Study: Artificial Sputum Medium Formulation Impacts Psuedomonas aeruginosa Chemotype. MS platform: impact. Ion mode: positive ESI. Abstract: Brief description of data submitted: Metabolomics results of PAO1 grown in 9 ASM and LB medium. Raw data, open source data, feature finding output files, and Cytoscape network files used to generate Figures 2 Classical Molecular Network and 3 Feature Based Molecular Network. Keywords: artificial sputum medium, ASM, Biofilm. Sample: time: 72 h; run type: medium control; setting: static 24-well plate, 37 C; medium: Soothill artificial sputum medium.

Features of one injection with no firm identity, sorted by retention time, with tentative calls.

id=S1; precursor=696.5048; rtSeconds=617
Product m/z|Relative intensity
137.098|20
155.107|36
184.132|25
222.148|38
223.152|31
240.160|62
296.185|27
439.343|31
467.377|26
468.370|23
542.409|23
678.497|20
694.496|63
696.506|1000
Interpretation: Best ion formula, uncertain: C39H70NO9+. This scan alone may not settle the call.

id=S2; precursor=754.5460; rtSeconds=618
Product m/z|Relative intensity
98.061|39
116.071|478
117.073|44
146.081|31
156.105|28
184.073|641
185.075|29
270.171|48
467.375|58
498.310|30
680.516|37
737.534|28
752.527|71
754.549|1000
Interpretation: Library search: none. Formula: undetermined. Fragments with one fitting formula: 116.071 C5H10NO2+, 98.061 C5H8NO+.

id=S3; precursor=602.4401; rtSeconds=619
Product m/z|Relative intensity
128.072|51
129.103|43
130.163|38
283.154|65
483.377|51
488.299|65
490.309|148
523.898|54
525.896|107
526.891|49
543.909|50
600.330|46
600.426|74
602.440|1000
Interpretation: Best ion formula, uncertain: C34H61NNaO6+. This scan alone may not settle the call.

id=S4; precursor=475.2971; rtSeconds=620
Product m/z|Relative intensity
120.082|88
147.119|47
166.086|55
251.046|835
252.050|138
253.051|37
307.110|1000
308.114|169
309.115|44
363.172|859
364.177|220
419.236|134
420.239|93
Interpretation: C28H44O4P+; most likely C28H43O4P as [M+H]+. No structure assigned. Likely class: Organic phosphoric acids and derivatives. (p = 0.89).
Candidates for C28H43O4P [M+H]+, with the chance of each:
  30% bis(2,4-ditert-butylphenyl) hydrogen phosphate, CC(C)(C)c1ccc(OP(=O)(O)Oc2ccc(C(C)(C)C)cc2C(C)(C)C)c(C(C)(C)C)c1
  7% bis(2,6-ditert-butylphenyl) hydrogen phosphate, CC(C)(C)c1cccc(C(C)(C)C)c1OP(=O)(O)Oc1c(C(C)(C)C)cccc1C(C)(C)C
  4% CC(C)(C)CC(C)(C)c1ccc(OP(=O)(O)Oc2ccc(C(C)(C)CC(C)(C)C)cc2)cc1
  3% bis(3,5-ditert-butylphenyl) hydrogen phosphate, CC(C)(C)c1cc(OP(=O)(O)Oc2cc(C(C)(C)C)cc(C(C)(C)C)c2)cc(C(C)(C)C)c1
  56% none of these
Peak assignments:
  m/z 251.046 C12H12O4P+
  m/z 307.110 C16H20O4P+
  m/z 363.172 C20H28O4P+
  m/z 419.236 C24H36O4P+

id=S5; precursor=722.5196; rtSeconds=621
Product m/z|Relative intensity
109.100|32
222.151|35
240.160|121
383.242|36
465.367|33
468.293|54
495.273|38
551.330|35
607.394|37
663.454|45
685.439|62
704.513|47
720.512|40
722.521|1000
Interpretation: Best ion formula, uncertain: C41H72NO9+.

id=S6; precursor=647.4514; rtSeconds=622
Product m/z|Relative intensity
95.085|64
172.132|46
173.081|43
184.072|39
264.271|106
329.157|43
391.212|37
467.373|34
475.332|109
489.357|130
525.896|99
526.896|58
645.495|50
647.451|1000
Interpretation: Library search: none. Formula: undetermined. Fragments with one fitting formula: 95.085 C7H11+.

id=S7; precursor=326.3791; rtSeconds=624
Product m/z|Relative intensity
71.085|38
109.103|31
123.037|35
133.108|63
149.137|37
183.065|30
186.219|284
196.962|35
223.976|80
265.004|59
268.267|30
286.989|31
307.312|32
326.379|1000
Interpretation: Ion formula C22H48N+; adduct and structure open. This scan alone may not settle the call.

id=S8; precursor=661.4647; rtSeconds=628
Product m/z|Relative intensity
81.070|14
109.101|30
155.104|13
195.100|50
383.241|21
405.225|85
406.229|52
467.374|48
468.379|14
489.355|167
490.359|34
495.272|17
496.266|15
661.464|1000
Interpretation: Best ion formula, uncertain: C37H66NaO8+. (p = 0.70).
Peak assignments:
  m/z 81.070 C6H9+
  m/z 109.101 C8H13+
  m/z 155.104 C7H16NaO2+
  m/z 195.100 C9H16NaO3+
  m/z 405.225 C21H34NaO6+
  m/z 467.374 C28H51O5+

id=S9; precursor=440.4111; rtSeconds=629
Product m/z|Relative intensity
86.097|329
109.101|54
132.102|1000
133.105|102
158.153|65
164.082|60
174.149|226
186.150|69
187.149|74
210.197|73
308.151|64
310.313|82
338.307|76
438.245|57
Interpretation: C27H54NO3+; most likely C27H53NO3 as [M+H]+. No structure assigned. This scan alone may not settle the call. (p = 0.74).
Peak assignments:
  m/z 109.101 C8H13+
  m/z 132.102 C6H14NO2+
  m/z 174.149 C9H20NO2+
  m/z 338.307 C21H40NO2+

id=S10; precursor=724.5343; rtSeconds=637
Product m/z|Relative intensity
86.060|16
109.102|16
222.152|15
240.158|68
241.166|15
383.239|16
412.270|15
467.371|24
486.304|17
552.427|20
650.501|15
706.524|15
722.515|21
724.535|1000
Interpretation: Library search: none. Formula: undetermined. Losses from the precursor: H2O to 706.524. Fragments with one fitting formula: 86.060 C4H8NO+.

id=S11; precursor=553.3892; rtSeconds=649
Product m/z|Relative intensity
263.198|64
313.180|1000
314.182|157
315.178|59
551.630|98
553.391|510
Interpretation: Best ion formula, uncertain: C30H58NaO5S+. (p = 0.71).
Candidates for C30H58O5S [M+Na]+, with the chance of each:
  37% Didodecyl 3,3'-sulphinylbispropionate, CCCCCCCCCCCCOC(=O)CC[S+]([O-])CCC(=O)OCCCCCCCCCCCC
  63% none of these
Peak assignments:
  m/z 263.198 C15H28NaO2+
  m/z 313.180 C15H30NaO3S+
  m/z 553.391 C30H58NaO5S+ (precursor)

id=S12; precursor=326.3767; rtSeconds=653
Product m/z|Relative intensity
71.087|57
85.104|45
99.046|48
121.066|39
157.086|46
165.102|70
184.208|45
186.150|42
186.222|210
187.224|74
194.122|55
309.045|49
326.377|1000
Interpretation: Tentatively Didecyl-dimethylammonium, CCCCCCCCCC[N+](C)(C)CCCCCCCCCC or a related isomer (C22H48N, [M]+).

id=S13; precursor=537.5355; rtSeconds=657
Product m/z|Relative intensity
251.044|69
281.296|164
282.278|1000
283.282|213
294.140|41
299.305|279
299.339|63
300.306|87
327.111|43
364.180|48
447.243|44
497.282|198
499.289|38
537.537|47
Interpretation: C34H69N2O2+; most likely C34H68N2O2 as [M+H]+. No structure assigned. This scan alone may not settle the call. (p = 0.93).
Candidates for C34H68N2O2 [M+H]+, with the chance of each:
  45% N-[2-(hexadecanoylamino)ethyl]hexadecanamide, CCCCCCCCCCCCCCCC(=O)NCCNC(=O)CCCCCCCCCCCCCCC
  55% none of these
Peak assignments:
  m/z 281.296 C18H37N2+
  m/z 282.278 C18H36NO+
  m/z 299.305 C18H39N2O+
  m/z 537.537 C34H69N2O2+ (precursor)

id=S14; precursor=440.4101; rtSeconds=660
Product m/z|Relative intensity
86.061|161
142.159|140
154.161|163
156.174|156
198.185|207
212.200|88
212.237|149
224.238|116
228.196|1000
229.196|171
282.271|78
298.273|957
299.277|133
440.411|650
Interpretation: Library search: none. Candidate ion formulas, none certain: C27H54NO3+, score 0.88. The first would be C27H53NO3 as [M+H]+. If C27H54NO3+: main product ions: 298.273 C18H36NO2+, 229.196 C17H25+, 228.196 C13H26NO2+, 224.238 C15H30N+, 212.237 C14H30N+, 212.200 C13H26NO+, 198.185 C12H24NO+, 156.174 C10H22N+, 142.159 C9H20N+, 86.061 C4H8NO+.

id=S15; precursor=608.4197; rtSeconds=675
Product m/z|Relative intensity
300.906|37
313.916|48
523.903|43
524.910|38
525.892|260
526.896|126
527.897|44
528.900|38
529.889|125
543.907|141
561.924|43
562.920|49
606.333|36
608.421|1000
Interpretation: Best ion formula, uncertain: C36H60NNaO3P+. This ion alone may not settle the call.

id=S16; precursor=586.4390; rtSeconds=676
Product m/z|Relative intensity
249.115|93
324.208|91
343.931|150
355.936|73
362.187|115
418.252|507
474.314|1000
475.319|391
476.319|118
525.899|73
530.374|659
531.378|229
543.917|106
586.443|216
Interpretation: C36H61NO3P+; most likely C36H60NO3P as [M+H]+. No structure assigned. Likely class: Benzene and substituted derivatives. This scan alone may not settle the call. (p = 0.76).
Peak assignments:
  m/z 362.187 C20H29NO3P+
  m/z 418.252 C24H37NO3P+
  m/z 474.314 C28H45NO3P+
  m/z 530.374 C32H53NO3P+
  m/z 586.443 C36H61NO3P+ (precursor)

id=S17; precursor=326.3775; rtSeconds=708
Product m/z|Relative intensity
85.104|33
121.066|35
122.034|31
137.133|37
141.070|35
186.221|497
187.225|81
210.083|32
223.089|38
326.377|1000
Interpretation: Tentatively Didecyl-dimethylammonium, CCCCCCCCCC[N+](C)(C)CCCCCCCCCC or a related isomer (C22H48N, [M]+). Likely class: Organonitrogen compounds. (p = 0.62).
Candidates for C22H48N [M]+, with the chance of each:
  62% Didecyl-dimethylammonium, CCCCCCCCCC[N+](C)(C)CCCCCCCCCC
  38% none of these
Peak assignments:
  m/z 186.221 C12H28N+
  m/z 326.377 C22H48N+ (precursor)

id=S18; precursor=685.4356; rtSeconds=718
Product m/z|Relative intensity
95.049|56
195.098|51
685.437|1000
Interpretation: Likely Tris(2,4-di-tert-butylphenyl)phosphate, CC(C)(C)c1ccc(OP(=O)(Oc2ccc(C(C)(C)C)cc2C(C)(C)C)Oc2ccc(C(C)(C)C)cc2C(C)(C)C)c(C(C)(C)C)c1 (C42H63O4P, [M+Na]+). This ion alone may not settle the call. (p = 0.78).
Peak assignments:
  m/z 95.049 C6H7O+
  m/z 685.437 C42H63NaO4P+ (precursor)

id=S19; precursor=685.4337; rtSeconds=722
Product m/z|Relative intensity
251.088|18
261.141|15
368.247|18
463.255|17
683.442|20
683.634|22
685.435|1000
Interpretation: Ion formula C42H63NaO4P+; adduct and structure open. This ion alone may not settle the call.

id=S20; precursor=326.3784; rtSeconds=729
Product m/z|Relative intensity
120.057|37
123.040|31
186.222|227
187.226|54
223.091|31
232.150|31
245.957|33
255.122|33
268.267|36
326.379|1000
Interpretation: Ion formula C22H48N+; adduct and structure open. This scan alone may not settle the call.

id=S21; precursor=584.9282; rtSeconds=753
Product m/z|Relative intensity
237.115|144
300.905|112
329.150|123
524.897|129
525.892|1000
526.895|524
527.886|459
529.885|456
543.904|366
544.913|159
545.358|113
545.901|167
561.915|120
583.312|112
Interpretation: Likely inorganic or metal-containing ion. This scan alone may not settle the call. (p = 0.78)

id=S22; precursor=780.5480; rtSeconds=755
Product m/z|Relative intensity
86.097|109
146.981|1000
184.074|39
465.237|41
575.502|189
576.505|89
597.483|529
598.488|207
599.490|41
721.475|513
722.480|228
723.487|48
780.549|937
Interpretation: C42H80NNaO8P+; most likely C42H80NO8P as [M+Na]+. No structure assigned. Likely class: Glycerophospholipids. (p = 0.74).
Peak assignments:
  m/z 146.981 C2H5NaO4P+
  m/z 465.237 C23H39NaO6P+
  m/z 721.475 C39H71NaO8P+
  m/z 780.549 C42H80NNaO8P+ (precursor)

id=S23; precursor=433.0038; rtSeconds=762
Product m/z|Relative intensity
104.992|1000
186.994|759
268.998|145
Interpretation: Likely salt cluster ion: C10H15O10Na6+. (p = 0.68)

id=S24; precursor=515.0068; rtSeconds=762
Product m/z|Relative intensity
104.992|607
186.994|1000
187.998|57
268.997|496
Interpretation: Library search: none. Candidate ion formulas, none certain: C18H15N2O12S2+, score 0.11.

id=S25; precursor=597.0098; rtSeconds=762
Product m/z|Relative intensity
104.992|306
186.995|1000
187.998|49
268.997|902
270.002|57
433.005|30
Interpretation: Likely salt cluster ion: C14H21O14Na8+. (p = 0.85)

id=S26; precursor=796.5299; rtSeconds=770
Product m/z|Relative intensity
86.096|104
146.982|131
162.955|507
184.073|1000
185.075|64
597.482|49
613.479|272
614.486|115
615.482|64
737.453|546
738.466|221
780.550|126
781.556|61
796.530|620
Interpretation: Likely the lipid PC 34:2 (C42H80NO8P, [M+K]+). This scan alone may not settle the call. (p = 0.79).
Peak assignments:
  m/z 86.096 C5H12N+
  m/z 162.955 C2H5KO4P+
  m/z 737.453 C39H71KO8P+
  m/z 796.530 C42H80KNO8P+ (precursor)

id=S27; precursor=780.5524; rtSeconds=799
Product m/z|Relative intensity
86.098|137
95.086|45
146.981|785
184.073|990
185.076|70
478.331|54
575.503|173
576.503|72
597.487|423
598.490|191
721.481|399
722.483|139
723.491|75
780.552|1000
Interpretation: Best ion formula, uncertain: C42H80NNaO8P+. Likely class: Glycerophospholipids. (p = 0.62).
Peak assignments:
  m/z 95.086 C7H11+
  m/z 146.981 C2H5NaO4P+
  m/z 478.331 C24H49NO6P+
  m/z 721.481 C39H71NaO8P+
  m/z 723.491 C39H73NaO8P+
  m/z 780.552 C42H80NNaO8P+ (precursor)

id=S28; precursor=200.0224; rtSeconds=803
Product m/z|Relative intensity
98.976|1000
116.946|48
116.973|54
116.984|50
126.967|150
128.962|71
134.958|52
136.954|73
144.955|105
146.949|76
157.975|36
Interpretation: Likely inorganic or metal-containing ion. (p = 0.80)

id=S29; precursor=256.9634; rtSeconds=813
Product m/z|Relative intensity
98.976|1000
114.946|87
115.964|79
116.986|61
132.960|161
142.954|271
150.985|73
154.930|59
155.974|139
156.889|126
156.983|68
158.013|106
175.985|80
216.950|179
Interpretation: Likely inorganic or metal-containing ion. (p = 0.65)
